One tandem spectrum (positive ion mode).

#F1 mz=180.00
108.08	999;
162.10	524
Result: Reads as inorganic or metal-containing ion. A better scan would help confirm this. Elutes at 691 s.

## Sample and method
Instrument: ABI Sciex 5600 TripleTOF
Preparation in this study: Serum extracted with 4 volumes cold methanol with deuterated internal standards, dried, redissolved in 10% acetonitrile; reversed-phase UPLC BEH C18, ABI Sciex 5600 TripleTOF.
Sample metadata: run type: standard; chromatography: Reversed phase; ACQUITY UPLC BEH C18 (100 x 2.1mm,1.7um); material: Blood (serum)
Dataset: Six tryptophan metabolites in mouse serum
